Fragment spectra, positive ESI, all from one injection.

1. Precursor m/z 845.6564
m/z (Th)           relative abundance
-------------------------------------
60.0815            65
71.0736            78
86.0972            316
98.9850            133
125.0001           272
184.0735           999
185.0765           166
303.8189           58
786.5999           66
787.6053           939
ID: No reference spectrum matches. No confident formula. Low-mass fragments fit 86.0972 C5H12N+, 60.0815 C3H10N+. Elutes at 14.0 min.

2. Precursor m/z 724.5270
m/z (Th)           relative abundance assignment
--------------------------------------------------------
55.0551            133                C4H7+
57.0343            66                 C3H5O+
67.0551            280                C5H7+
69.0706            93                 C5H9+
79.0551            174                C6H7+
81.0706            166                C6H9+
91.0549            302                C7H7+
93.0705            150                C7H9+
95.0498            56                 C6H7O+
95.0863            144                C7H11+
105.0706           110                C8H9+
107.0856           60                 C8H11+
117.0706           54                 C9H9+
119.0862           113                C9H11+
121.1012           57                 C9H13+
133.1011           66                 C10H13+
266.2847           148
361.2737           608
364.2617           571
484.2843           88                 C25H43NO6P+
583.5111           193                C39H67O3+ (C2H8NO4P lost)
724.5297           999                precursor
ID: Composition C41H75NO7P+; not identified further. Class: Glycerophospholipids. Elutes at 13.7 min.

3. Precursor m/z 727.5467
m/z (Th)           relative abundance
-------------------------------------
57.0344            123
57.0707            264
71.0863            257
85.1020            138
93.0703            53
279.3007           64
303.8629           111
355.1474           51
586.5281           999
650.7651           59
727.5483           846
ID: Composition C41H77NO7P+; not identified further. Class: Glycerophospholipids. The selected precursor is its M+1 isotope peak. Elutes at 13.9 min.

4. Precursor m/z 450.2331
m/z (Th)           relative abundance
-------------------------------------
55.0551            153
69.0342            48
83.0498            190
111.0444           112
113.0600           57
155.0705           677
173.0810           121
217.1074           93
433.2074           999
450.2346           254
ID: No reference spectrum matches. No confident formula. Low-mass fragments fit 113.0600 C6H9O2+, 111.0444 C6H7O2+, 83.0498 C5H7O+. Elutes at 14.2 min.

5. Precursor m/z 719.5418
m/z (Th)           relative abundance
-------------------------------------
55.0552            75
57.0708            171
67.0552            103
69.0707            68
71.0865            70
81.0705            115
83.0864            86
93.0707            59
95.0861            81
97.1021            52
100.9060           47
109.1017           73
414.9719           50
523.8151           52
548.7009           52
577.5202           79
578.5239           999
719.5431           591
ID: Composition C39H77NO8P+; not identified further. Class: Glycerophospholipids. The selected precursor is its M+1 isotope peak. Elutes at 14.1 min.

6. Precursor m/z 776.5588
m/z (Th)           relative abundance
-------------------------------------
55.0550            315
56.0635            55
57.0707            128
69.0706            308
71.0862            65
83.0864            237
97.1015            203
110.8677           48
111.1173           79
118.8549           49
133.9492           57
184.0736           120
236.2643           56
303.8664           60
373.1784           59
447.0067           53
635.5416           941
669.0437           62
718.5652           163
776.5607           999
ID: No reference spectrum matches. No confident formula. Low-mass fragments fit 111.1173 C8H15+, 97.1015 C7H13+, 83.0864 C6H11+, 71.0862 C5H11+, 69.0706 C5H9+, 55.0550 C4H7+. Elutes at 13.6 min.

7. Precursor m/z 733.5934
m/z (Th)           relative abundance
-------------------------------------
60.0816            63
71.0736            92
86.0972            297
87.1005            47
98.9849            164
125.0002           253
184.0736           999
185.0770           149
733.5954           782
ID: Lipid PC O-33:1 (C41H82NO7P, [M+H]+); chains and positions are not fixed. The selected precursor is its M+1 isotope peak. Elutes at 14.0 min.

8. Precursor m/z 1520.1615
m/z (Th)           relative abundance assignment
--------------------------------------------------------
125.0001           153                C2H6O4P+
184.0735           629                C5H15NO4P+
1520.1638          999                precursor
ID: Tentatively the lipid PC 34:1 (C42H82NO8P, [2M+H]+). This ion alone may not settle the call. Elutes at 13.9 min.

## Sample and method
Source: Mus musculus
Instrument: Thermo Q Exactive HF hybrid Orbitrap
Sample metadata: treatment: vehicle; material: Cultured cells; vehicle: Vehicle; chromatography: HILIC; WatersTM CSH-C18 (2.1 x100 mm, 1.7 μm)
Title: Targeting Pancreatic Cancer Metabolic Dependencies through Glutamine Antagonism (Lipidomics mus musculus)
Repository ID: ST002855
